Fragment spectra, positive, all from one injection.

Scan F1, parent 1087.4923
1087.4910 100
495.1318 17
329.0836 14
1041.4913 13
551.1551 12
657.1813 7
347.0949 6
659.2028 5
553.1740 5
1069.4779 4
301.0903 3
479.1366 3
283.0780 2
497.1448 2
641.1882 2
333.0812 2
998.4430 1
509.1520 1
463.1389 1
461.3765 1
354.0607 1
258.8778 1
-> Ion C50H80NaO24+, likely [M+Na]+ of C50H80O24; structure open. Estimated probability 0.84. RT = 426 s

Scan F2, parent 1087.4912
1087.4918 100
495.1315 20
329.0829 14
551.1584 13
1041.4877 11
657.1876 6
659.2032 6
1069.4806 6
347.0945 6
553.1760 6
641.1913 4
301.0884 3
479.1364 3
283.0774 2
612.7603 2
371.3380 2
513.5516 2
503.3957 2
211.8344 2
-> Ion C50H80NaO24+, likely [M+Na]+ of C50H80O24; structure open. Class: Steroids and steroid derivatives. Estimated probability 0.85. RT = 428 s

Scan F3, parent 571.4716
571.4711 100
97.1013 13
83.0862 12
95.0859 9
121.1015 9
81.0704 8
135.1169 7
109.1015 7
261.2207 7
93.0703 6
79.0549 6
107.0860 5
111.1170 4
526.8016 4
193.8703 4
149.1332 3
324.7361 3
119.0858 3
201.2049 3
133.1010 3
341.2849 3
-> Best ion formula, uncertain: C37H63O4+. RT = 428 s

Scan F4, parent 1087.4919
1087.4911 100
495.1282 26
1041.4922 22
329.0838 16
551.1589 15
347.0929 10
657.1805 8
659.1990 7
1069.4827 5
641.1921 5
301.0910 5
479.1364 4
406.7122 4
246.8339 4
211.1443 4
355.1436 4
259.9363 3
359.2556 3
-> Assigned ions: 1069.4827 C50H78NaO23+, 1041.4922 C49H78NaO22+, 659.1990 C23H40NaO20+, 359.2556 C21H36NaO3+, 347.0929 C21H15O5+, 329.0838 C12H18NaO9+. Ion C50H80NaO24+, likely [M+Na]+ of C50H80O24; structure open. Estimated probability 0.83. RT = 429 s

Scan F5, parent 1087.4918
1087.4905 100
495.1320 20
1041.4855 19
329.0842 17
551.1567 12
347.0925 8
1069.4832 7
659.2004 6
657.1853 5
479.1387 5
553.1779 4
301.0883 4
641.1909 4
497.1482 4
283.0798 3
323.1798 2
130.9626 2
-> Assigned ions: 1041.4855 C49H78NaO22+, 495.1320 C17H28NaO15+, 347.0925 C21H15O5+, 329.0842 C12H18NaO9+. Ion C50H80NaO24+, likely [M+Na]+ of C50H80O24; structure open. Estimated probability 0.85. RT = 430 s

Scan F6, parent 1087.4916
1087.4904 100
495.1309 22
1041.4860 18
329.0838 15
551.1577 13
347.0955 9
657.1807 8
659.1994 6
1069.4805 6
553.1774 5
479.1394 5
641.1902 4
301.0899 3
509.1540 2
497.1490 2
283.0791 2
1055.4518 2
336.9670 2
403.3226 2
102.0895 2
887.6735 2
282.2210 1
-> Fragments: 1041.4860 C49H78NaO22+, 329.0838 C12H18NaO9+. Ion C50H80NaO24+, likely [M+Na]+ of C50H80O24; structure open. Estimated probability 0.84. RT = 430 s

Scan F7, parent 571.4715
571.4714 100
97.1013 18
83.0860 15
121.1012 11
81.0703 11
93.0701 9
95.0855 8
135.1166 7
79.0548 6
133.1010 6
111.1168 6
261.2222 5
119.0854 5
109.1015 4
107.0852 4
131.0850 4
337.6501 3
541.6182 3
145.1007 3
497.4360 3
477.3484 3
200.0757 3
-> Best ion formula, uncertain: C37H63O4+. RT = 430 s

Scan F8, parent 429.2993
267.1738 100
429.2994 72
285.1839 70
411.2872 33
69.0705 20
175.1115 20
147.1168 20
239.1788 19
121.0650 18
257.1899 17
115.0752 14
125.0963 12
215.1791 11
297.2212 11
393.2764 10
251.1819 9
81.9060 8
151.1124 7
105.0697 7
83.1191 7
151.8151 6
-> Ion C27H41O4+, likely [M+H]+ of C27H40O4; structure open. Estimated probability 0.88. RT = 431 s.
Candidates for C27H40O4 [M+H]+, with the chance of each: CC1CCC2(OC1)OC1CC3C4CCC5=CC(O)CCC5(C)C4C(=O)CC3(C)C1C2C: 0.08; CC1CCC2(OC1)OC1CC3C4CC(O)C5=CC(=O)CCC5(C)C4CCC3(C)C1C2C: 0.03; not listed: 0.89

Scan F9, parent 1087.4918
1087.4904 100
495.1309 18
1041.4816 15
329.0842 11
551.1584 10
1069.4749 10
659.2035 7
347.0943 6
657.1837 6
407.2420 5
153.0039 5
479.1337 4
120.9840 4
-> Fragments: 657.1837 C23H38NaO20+, 347.0943 C12H20NaO10+, 329.0842 C12H18NaO9+, 153.0039 C3H5O7+. Ion C50H80NaO24+, likely [M+Na]+ of C50H80O24; structure open. Estimated probability 0.83. RT = 431 s

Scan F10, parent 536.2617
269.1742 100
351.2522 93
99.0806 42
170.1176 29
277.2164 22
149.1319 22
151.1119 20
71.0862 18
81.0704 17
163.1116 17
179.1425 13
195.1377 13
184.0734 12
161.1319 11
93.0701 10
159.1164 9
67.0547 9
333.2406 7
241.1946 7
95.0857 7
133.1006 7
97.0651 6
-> Fragments: 351.2522 C21H35O4+, 269.1742 C15H25O4+, 99.0806 C6H11O+. Tentatively the lipid PS 18:2 (C24H42NO10P, [M+H]+). Estimated probability 0.76. RT = 431 s

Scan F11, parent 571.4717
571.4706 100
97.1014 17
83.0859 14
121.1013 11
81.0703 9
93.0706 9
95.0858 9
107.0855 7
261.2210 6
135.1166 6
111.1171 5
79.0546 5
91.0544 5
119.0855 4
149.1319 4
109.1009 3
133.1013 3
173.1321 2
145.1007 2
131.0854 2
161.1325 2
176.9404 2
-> Main product ions: 121.1013 C9H13+, 97.1014 C7H13+, 95.0858 C7H11+, 93.0706 C7H9+, 83.0859 C6H11+, 81.0703 C6H9+. Best ion formula, uncertain: C37H63O4+. RT = 431 s

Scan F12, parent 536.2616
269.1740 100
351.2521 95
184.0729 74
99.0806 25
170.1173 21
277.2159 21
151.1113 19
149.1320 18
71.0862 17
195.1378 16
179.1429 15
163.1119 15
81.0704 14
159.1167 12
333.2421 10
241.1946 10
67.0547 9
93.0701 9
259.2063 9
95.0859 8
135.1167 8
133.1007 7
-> Tentatively the lipid PS 18:2 (C24H42NO10P, [M+H]+). Estimated probability 0.76. RT = 432 s

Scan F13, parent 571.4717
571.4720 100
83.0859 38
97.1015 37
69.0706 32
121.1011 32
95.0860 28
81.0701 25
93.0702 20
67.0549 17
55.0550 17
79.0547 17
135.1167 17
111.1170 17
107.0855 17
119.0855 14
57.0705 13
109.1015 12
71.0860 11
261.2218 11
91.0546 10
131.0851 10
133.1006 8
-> Fragments: 97.1015 C7H13+, 83.0859 C6H11+. Best ion formula, uncertain: C37H63O4+. RT = 432 s

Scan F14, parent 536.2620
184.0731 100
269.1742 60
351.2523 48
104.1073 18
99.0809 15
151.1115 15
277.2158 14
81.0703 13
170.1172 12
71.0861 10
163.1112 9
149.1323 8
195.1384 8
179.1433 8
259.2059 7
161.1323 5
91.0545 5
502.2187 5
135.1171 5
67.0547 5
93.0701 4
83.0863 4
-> Tentatively the lipid PS 18:2 (C24H42NO10P, [M+H]+). Estimated probability 0.75. RT = 433 s

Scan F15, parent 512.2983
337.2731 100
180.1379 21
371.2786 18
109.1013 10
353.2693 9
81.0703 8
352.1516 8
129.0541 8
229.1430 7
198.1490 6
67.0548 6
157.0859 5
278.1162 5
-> Ion C23H47NO9P+, likely [M+H]+ of C23H46NO9P; structure open. This scan alone may not settle the call. Estimated probability 0.89. RT = 434 s

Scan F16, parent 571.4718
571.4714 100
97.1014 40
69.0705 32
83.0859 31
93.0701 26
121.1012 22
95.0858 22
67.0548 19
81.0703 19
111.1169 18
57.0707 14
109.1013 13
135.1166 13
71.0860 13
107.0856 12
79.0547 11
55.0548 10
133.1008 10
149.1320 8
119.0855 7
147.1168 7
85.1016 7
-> Main product ions: 97.1014 C7H13+, 83.0859 C6H11+, 69.0705 C5H9+. Best ion formula, uncertain: C37H63O4+. RT = 435 s

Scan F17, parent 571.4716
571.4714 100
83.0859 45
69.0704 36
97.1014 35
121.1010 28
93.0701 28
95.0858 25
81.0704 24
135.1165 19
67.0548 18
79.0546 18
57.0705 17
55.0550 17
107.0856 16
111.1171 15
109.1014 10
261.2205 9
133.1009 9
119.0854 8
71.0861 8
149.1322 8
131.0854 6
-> Fragments: 97.1014 C7H13+, 83.0859 C6H11+, 69.0704 C5H9+. Best ion formula, uncertain: C37H63O4+. RT = 435 s

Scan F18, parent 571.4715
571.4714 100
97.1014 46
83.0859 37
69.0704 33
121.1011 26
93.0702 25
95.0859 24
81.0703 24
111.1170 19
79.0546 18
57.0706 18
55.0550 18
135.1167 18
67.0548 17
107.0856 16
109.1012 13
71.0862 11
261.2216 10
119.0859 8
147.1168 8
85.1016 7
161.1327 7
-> Peaks explained: 121.1011 C9H13+, 97.1014 C7H13+, 95.0859 C7H11+, 93.0702 C7H9+, 83.0859 C6H11+, 69.0704 C5H9+. Best ion formula, uncertain: C37H63O4+. RT = 437 s

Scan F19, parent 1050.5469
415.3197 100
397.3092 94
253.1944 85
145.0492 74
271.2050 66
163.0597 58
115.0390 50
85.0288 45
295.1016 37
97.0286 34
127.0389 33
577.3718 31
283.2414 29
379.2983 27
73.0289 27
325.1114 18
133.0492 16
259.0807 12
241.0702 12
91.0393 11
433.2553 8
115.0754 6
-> Tentatively CC1CCC2(OC1)OC1CC3C4CC=C5CC(OC6OC(CO)C(OC7OC(CO)C(O)C(OC8OC(CO)C(O)C8O)C7OC7OC(CO)C(O)C(O)C7O)C(O)C6O)CCC5(C)C4CCC3(C)C1C2C or a related isomer (C50H80O22, [M+NH4]+). Class: Steroids and steroid derivatives. Estimated probability 0.52. RT = 437 s.
Candidates for C50H80O22 [M+NH4]+, with the chance of each: CC1CCC2(OC1)OC1CC3C4CC=C5CC(OC6OC(CO)C(OC7OC(CO)C(O)C(OC8OCC(O)C(O)C8O)C7OC7OC(CO)C(O)C(O)C7O)C(O)C6O)CCC5(C)C4CCC3(C)C1C2C: 0.14; CC1CCC2(OC1)OC1CC3C4CC=C5CC(OC6OC(CO)C(OC7OC(CO)C(O)C(OC8OC(CO)C(O)C8O)C7OC7OC(CO)C(O)C(O)C7O)C(O)C6O)CCC5(C)C4CCC3(C)C1C2C: 0.04; not listed: 0.82

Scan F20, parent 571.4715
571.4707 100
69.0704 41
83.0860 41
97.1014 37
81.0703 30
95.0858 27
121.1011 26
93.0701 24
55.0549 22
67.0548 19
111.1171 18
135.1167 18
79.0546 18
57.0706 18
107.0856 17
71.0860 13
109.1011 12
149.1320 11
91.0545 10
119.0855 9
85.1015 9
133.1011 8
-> Best ion formula, uncertain: C37H63O4+. RT = 438 s

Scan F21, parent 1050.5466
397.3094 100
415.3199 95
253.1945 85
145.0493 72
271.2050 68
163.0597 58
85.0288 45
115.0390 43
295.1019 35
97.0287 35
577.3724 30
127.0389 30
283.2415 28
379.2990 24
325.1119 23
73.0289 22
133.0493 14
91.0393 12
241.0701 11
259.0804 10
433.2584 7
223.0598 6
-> Fragment formulas: 415.3199 C27H43O3+, 397.3094 C27H41O2+, 271.2050 C19H27O+, 253.1945 C19H25+, 163.0597 C6H11O5+, 145.0493 C6H9O4+. Tentatively CC1CCC2(OC1)OC1CC3C4CC=C5CC(OC6OC(CO)C(OC7OC(CO)C(O)C(OC8OC(CO)C(O)C8O)C7OC7OC(CO)C(O)C(O)C7O)C(O)C6O)CCC5(C)C4CCC3(C)C1C2C or a related isomer (C50H80O22, [M+NH4]+). Class: Steroids and steroid derivatives. Estimated probability 0.52. RT = 439 s.
Candidates for C50H80O22 [M+NH4]+, with the chance of each: CC1CCC2(OC1)OC1CC3C4CC=C5CC(OC6OC(CO)C(OC7OC(CO)C(O)C(OC8OCC(O)C(O)C8O)C7OC7OC(CO)C(O)C(O)C7O)C(O)C6O)CCC5(C)C4CCC3(C)C1C2C: 0.14; CC1CCC2(OC1)OC1CC3C4CC=C5CC(OC6OC(CO)C(OC7OC(CO)C(O)C(OC8OC(CO)C(O)C8O)C7OC7OC(CO)C(O)C(O)C7O)C(O)C6O)CCC5(C)C4CCC3(C)C1C2C: 0.04; not listed: 0.82

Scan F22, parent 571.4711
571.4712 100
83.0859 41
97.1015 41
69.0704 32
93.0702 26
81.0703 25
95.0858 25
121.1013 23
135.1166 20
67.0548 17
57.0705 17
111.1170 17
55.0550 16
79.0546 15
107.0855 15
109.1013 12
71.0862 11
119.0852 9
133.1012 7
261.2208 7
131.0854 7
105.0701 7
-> Main product ions: 97.1015 C7H13+, 95.0858 C7H11+, 93.0702 C7H9+, 83.0859 C6H11+, 81.0703 C6H9+, 69.0704 C5H9+. Best ion formula, uncertain: C37H63O4+. RT = 439 s

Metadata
Source: Clivia miniata
Instrument: Orbitrap Fusion
Study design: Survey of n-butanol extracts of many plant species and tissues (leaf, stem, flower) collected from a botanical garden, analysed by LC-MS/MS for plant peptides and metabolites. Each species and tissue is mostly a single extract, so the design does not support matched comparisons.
Setting: botanical garden, adult live plants
Material: stem
Project: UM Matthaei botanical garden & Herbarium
Keywords: Plant peptides
MassIVE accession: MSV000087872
